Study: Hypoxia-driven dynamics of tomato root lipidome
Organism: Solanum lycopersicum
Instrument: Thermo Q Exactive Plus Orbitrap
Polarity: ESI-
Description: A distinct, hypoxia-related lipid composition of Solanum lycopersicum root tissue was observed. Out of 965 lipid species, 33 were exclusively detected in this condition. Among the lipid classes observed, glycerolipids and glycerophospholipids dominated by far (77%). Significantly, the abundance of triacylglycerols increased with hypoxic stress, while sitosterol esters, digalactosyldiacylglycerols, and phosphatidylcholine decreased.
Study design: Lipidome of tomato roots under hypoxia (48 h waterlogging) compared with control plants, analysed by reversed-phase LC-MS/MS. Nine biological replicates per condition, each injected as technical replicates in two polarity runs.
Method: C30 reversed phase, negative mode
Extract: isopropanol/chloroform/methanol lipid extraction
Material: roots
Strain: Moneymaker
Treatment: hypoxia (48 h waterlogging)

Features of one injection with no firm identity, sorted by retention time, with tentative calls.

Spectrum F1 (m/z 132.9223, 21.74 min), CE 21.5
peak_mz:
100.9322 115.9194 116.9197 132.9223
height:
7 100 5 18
Reads as inorganic or metal-containing ion. A better scan would help confirm this. (p = 0.78)

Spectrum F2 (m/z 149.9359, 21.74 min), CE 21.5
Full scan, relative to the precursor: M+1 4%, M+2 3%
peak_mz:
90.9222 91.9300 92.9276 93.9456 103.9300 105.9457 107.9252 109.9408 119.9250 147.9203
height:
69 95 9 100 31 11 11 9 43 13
Reads as inorganic or metal-containing ion. (p = 0.80)

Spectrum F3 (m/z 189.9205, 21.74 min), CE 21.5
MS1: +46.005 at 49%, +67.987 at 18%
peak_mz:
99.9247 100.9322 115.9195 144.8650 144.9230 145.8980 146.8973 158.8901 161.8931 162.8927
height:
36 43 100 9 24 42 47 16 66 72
Reads as inorganic or metal-containing ion. (p = 0.80)

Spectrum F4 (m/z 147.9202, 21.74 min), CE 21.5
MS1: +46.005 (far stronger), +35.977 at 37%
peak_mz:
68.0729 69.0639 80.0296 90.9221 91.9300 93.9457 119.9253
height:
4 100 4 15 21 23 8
Reads as inorganic or metal-containing ion. (p = 0.80)

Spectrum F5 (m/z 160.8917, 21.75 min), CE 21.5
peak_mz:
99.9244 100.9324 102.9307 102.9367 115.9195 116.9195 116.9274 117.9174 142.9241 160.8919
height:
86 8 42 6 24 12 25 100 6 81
Reads as inorganic or metal-containing ion. (p = 0.80) The spectrum may be mixed.

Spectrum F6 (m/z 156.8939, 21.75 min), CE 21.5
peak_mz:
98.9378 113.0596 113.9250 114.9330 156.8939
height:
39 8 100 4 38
Reads as inorganic or metal-containing ion. (p = 0.80) The spectrum may be mixed.

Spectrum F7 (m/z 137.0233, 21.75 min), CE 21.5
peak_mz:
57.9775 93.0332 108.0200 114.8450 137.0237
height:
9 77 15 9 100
Reads as inorganic or metal-containing ion. A better scan would help confirm this. (p = 0.78) The spectrum may be mixed.

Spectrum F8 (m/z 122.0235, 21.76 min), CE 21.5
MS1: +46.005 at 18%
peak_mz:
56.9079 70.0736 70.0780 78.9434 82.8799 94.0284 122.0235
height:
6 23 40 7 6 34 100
Reads as inorganic or metal-containing ion. A better scan would help confirm this. (p = 0.78)
